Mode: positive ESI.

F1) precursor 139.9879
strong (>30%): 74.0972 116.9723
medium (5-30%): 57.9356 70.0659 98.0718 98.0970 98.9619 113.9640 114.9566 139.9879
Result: Reads as inorganic or metal-containing ion. Eluted at 427 s.

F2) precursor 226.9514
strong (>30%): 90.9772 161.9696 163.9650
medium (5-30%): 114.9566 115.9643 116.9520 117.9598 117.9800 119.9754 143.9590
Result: Reads as inorganic or metal-containing ion. Eluted at 436 s.

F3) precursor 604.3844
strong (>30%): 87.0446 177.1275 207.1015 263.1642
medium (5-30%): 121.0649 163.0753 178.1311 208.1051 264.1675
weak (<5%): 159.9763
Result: [M+NH4]+ of C34H50O8, probably Cc1cc(CCC(=O)OCCOCCOCCOC(=O)CCc2cc(C)c(O)c(C(C)(C)C)c2)cc(C(C)(C)C)c1O. Class: Benzene and substituted derivatives. Eluted at 421 s.
Peak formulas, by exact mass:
263.1642 C16H23O3+ from *CCOC(=O)CCc1cc(C)c(O)c(C(C)(C)C)c1
207.1015 C12H15O3+
177.1275 C12H17O+ from *Cc1cc(C)c(O)c(C(C)(C)C)c1
163.0753 C10H11O2+
121.0649 C8H9O+
87.0446 C4H7O2+
Structure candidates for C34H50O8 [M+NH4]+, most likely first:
Cc1cc(CCC(=O)OCCOCCOCCOC(=O)CCc2cc(C)c(O)c(C(C)(C)C)c2)cc(C(C)(C)C)c1O (85%)
other (15%)

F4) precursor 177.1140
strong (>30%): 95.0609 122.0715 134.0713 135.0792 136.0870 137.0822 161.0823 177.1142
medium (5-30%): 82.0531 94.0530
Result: Ion formula probably C9H13N4+. This scan alone may not settle the call. Eluted at 464 s.
Peak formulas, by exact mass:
177.1142 precursor
161.0823 C8H9N4+
137.0822 C6H9N4+
136.0870 C7H10N3+
135.0792 C7H9N3+•
134.0713 C7H8N3+
122.0715 C6H8N3+
95.0609 C5H7N2+
94.0530 C5H6N2+•

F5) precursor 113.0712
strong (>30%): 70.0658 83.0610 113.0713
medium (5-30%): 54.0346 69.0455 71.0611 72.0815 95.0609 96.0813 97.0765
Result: C5H9N2O+; most likely C5H8N2O as [M+H]+. No structure assigned. Eluted at 447 s.
Peak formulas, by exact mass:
113.0713 precursor
95.0609 C5H7N2+
83.0610 C4H7N2+
71.0611 C3H7N2+
70.0658 C4H8N+
69.0455 C3H5N2+
54.0346 C3H4N+

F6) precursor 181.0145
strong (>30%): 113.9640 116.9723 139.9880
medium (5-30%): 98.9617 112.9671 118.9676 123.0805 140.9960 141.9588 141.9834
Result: Reads as inorganic or metal-containing ion. Eluted at 439 s.

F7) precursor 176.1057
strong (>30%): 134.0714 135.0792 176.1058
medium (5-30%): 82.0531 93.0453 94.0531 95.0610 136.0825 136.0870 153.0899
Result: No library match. No formula scored well. Low-mass fragments fit 136.0870 C7H10N3+, 134.0714 C7H8N3+. Eluted at 445 s.

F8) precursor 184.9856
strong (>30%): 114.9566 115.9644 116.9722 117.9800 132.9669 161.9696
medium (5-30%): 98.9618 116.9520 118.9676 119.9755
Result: Reads as inorganic or metal-containing ion. This scan alone may not settle the call. Eluted at 433 s.

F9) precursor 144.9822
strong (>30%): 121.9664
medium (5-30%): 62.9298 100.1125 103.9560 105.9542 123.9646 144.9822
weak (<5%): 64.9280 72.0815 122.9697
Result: Reads as inorganic or metal-containing ion. Eluted at 421 s.

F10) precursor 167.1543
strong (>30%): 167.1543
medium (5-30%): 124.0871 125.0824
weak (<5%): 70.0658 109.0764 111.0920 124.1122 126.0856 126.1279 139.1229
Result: Ion formula probably C10H19N2+. This scan alone may not settle the call. Eluted at 446 s.

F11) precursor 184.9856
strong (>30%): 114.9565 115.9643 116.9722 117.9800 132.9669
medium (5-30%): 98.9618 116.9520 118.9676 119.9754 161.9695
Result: Reads as inorganic or metal-containing ion. This scan alone may not settle the call. Eluted at 411 s.

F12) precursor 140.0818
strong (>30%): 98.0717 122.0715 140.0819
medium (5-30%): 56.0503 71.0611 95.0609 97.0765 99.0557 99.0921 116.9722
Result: C6H10N3O+; most likely C6H9N3O as [M+H]+. No structure assigned. Eluted at 457 s.
Peak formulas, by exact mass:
140.0819 precursor
122.0715 C6H8N3+
99.0557 C4H7N2O+
98.0717 C4H8N3+
97.0765 C5H9N2+
95.0609 C5H7N2+
71.0611 C3H7N2+
56.0503 C3H6N+

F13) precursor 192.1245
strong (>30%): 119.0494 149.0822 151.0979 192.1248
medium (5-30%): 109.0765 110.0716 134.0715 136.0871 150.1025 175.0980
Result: Ion formula probably C9H14N5+. Eluted at 455 s.
Peak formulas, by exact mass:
192.1248 precursor
175.0980 C9H11N4+
151.0979 C7H11N4+
150.1025 C8H12N3+
149.0822 C7H9N4+
136.0871 C7H10N3+
134.0715 C7H8N3+
110.0716 C5H8N3+
109.0765 C6H9N2+

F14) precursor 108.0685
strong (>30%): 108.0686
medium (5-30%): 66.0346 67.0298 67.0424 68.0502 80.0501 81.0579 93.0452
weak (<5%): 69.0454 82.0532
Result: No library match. No formula scored well. Precursor loses HCN to 81.0579. Low-mass fragments fit 93.0452 C5H5N2+, 80.0501 C5H6N+. Eluted at 466 s.

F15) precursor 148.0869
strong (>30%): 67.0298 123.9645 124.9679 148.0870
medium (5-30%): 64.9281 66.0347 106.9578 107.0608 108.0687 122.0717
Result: Ion formula probably C8H10N3+. Eluted at 437 s.
Peak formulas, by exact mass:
148.0870 precursor
122.0717 C6H8N3+
108.0687 C6H8N2+•
107.0608 C6H7N2+
67.0298 C3H3N2+
66.0347 C4H4N+
Structure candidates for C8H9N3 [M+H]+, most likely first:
5,7-dimethylimidazo[1,2-a]pyrimidine, Cc1cc(C)n2ccnc2n1 (11%)
other (89%)

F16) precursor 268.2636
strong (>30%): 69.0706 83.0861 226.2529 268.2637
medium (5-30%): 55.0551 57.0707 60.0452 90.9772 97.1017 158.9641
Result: Ion formula probably C17H34NO+. Eluted at 423 s.
Peak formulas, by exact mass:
268.2637 precursor
226.2529 C15H32N+
97.1017 C7H13+
83.0861 C6H11+
69.0706 C5H9+
60.0452 C2H6NO+
57.0707 C4H9+
55.0551 C4H7+

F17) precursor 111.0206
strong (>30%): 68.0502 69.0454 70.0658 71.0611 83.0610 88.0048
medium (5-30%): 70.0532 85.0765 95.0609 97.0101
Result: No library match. No formula scored well. Eluted at 450 s.

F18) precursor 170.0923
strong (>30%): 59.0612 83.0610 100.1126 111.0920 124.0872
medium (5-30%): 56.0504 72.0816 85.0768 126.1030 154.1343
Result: C7H12N3O2+; most likely C7H11N3O2 as [M+H]+. No structure assigned. Eluted at 461 s.
Peak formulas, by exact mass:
126.1030 C6H12N3+
124.0872 C6H10N3+
111.0920 C6H11N2+
85.0768 C4H9N2+
83.0610 C4H7N2+
72.0816 C4H10N+
59.0612 C2H7N2+
56.0504 C3H6N+
Structure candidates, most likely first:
1-Methyl-L-histidine, Cn1cnc(CC(N)C(=O)O)c1 as [M+H]+ (6%)
3-methylhistidine, C[n+]1c[nH]cc1CC(N)C(=O)O as [M+H]+ (6%)
2-(1H-imidazol-5-ylmethylamino)propanoic acid, CC(NCc1cnc[nH]1)C(=O)O as [M+H]+ (4%)
other (84%)

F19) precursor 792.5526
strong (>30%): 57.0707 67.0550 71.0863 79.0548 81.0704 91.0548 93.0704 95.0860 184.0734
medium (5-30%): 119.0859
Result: Ion formula probably C45H79NO8P+. Eluted at 418 s.
Peak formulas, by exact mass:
184.0734 C5H15NO4P+
119.0859 C9H11+
95.0860 C7H11+
93.0704 C7H9+
91.0548 C7H7+
81.0704 C6H9+
79.0548 C6H7+
71.0863 C5H11+
67.0550 C5H7+
57.0707 C4H9+

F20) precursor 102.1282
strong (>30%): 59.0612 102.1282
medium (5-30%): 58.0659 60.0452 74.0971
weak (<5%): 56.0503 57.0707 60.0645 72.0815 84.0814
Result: Ion formula C6H16N+; adduct and structure open. Eluted at 454 s.

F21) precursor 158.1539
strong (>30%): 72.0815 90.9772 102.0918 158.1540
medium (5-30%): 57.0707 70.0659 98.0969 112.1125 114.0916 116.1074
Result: C9H20NO+; most likely C9H19NO as [M+H]+. No structure assigned. Eluted at 430 s.
Peak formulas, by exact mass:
158.1540 precursor
116.1074 C6H14NO+
114.0916 C6H12NO+
112.1125 C7H14N+
102.0918 C5H12NO+
98.0969 C6H12N+
72.0815 C4H10N+
70.0659 C4H8N+
57.0707 C4H9+

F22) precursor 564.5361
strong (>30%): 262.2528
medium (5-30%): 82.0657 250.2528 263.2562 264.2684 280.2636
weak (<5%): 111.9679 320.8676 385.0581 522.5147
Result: Tentatively the lipid Cer 36:2;O2 (C36H69NO3, [M+H]+). Eluted at 430 s.
Peak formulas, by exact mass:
280.2636 C18H34NO+
264.2684 C18H34N+
262.2528 C18H32N+
250.2528 C17H32N+
82.0657 C5H8N+

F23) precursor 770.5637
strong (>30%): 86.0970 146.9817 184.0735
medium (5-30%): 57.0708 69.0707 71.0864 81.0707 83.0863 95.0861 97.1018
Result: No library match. No formula scored well. Low-mass fragments fit 97.1018 C7H13+, 95.0861 C7H11+, 86.0970 C5H12N+. Eluted at 423 s.

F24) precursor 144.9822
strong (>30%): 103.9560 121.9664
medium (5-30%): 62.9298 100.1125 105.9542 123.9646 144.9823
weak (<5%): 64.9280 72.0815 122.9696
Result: Reads as inorganic or metal-containing ion. Eluted at 453 s.

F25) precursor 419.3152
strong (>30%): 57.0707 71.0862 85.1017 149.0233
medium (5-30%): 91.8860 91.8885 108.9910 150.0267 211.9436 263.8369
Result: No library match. No formula scored well. Low-mass fragments fit 149.0233 C8H5O3+, 85.1017 C6H13+. Eluted at 460 s.

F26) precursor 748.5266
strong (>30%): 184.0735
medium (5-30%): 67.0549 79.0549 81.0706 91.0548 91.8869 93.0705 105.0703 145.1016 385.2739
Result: Ion formula probably C43H75NO7P+. Class: Glycerophospholipids. Eluted at 446 s.
Peak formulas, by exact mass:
385.2739 C25H37O3+
184.0735 C5H15NO4P+
145.1016 C11H13+
105.0703 C8H9+
93.0705 C7H9+
91.0548 C7H7+
81.0706 C6H9+
79.0549 C6H7+
67.0549 C5H7+

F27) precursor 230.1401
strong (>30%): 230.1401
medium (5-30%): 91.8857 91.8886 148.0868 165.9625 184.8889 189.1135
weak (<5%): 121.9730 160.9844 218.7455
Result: Ion formula C12H16N5+; adduct and structure open. This scan alone may not settle the call. Eluted at 426 s.

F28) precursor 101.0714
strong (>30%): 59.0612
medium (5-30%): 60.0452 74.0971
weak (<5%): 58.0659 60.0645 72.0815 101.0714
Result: C4H9N2O+; most likely C4H8N2O as [M+H]+. No structure assigned. Class: Carboxylic acids and derivatives. Eluted at 438 s.
Peak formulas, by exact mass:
101.0714 precursor
60.0452 C2H6NO+
59.0612 C2H7N2+
Structure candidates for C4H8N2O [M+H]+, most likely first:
N-(1-aminoethylidene)acetamide, CC(=O)N=C(C)N (20%)
N-(methyliminomethyl)acetamide, CN=CNC(C)=O (5%)
other (75%)

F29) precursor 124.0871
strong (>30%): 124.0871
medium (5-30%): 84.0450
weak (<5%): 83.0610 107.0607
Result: Ion formula C6H10N3+; adduct and structure open. Eluted at 417 s.

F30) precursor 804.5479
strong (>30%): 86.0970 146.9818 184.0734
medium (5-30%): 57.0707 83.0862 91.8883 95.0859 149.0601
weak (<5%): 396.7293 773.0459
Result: Ion formula probably C44H80NNaO8P+. Class: Glycerophospholipids. Eluted at 418 s.
Peak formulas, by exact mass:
149.0601 C9H9O2+
146.9818 C2H5NaO4P+
95.0859 C7H11+
86.0970 C5H12N+
83.0862 C6H11+
57.0707 C4H9+

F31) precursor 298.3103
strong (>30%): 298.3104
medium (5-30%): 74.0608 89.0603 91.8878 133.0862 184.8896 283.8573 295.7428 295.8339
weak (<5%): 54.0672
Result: Ion formula probably C19H40NO+. Eluted at 444 s.

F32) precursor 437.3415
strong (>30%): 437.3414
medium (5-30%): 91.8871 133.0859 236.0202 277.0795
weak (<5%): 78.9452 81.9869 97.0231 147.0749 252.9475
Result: Ion formula probably C30H45O2+. This scan alone may not settle the call. Eluted at 439 s.

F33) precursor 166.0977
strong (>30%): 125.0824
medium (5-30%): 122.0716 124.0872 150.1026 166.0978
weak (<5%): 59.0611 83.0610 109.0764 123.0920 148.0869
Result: Ion formula C8H12N3O+; adduct and structure open. This scan alone may not settle the call. Eluted at 459 s.

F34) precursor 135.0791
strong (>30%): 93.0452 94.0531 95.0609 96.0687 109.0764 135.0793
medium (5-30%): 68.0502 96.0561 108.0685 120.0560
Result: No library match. No formula scored well. Precursor loses HCN to 108.0685. Low-mass fragments fit 120.0560 C6H6N3+, 96.0561 C4H6N3+, 95.0609 C5H7N2+, 93.0452 C5H5N2+. Eluted at 437 s.

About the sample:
Organism: Homo sapiens
Mass spectrometer: Q Exactive
Study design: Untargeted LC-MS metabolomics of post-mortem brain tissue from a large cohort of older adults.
Material: brain tissue
Data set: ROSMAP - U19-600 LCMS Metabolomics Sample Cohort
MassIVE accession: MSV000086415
